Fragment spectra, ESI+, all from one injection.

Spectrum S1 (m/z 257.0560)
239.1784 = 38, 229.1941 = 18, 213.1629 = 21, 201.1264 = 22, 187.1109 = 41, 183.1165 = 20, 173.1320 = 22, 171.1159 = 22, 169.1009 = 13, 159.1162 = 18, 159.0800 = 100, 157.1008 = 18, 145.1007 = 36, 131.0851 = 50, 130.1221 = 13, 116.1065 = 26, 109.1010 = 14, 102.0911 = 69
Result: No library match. Formula: undetermined. Neutral losses: H3PO4 to 159.0800. Fragments with one fitting formula: 145.1007 C11H13+, 131.0851 C10H11+, 109.1010 C8H13+. Elutes at 338 s.

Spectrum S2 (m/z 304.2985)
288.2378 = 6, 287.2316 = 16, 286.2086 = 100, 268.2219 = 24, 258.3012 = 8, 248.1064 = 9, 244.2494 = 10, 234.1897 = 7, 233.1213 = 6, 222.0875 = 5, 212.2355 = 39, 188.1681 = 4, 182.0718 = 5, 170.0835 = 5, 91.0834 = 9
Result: Tentative composition C21H38N+. Elutes at 671 s.

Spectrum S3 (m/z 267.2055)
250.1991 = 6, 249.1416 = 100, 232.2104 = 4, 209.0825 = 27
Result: The ion is C15H27N2O2+. A better scan would help confirm this. Much of the strong signal is not assigned to this ion. Elutes at 255 s.

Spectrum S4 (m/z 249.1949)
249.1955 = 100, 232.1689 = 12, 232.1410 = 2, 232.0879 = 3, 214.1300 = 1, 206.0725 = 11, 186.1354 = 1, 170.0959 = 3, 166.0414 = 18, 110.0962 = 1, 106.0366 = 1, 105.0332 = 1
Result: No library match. Formula: undetermined. Neutral losses: NH3 to 232.1689. Elutes at 360 s.

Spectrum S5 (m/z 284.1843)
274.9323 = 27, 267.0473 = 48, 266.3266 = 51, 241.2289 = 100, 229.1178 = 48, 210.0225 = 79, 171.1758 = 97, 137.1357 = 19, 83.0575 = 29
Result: Tentative composition C15H26NO4+. Elutes at 373 s.

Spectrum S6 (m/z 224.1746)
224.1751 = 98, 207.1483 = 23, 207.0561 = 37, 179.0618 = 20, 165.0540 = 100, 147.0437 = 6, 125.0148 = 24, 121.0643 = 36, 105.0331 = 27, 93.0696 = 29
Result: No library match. Formula: undetermined. Neutral losses: NH3 to 207.1483. Fragments with one fitting formula: 93.0696 C7H9+. Elutes at 213 s.

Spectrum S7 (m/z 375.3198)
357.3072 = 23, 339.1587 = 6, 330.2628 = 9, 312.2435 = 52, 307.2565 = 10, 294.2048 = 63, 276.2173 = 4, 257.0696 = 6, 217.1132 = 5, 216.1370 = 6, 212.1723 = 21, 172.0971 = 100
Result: Tentative composition C20H43N2O4+. Elutes at 263 s.

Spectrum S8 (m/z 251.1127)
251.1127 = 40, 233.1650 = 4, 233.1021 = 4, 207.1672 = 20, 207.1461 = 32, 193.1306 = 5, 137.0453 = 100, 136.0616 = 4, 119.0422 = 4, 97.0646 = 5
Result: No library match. Formula: undetermined. Fragments with one fitting formula: 137.0453 C5H5N4O+, 97.0646 C6H9O+. Elutes at 201 s.

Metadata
Sample origin: Mus musculus
MS platform: LTQ Orbitrap Velos
Preparation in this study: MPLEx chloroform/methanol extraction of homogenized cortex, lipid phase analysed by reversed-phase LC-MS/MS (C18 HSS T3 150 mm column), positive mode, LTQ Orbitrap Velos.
Time: 6 days
Treatment: wild-type West Nile virus
Extract: MPLEx chloroform/methanol, lipid phase
Method: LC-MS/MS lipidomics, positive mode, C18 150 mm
Material: brain cortex
Strain: C57BL/6J
Dataset: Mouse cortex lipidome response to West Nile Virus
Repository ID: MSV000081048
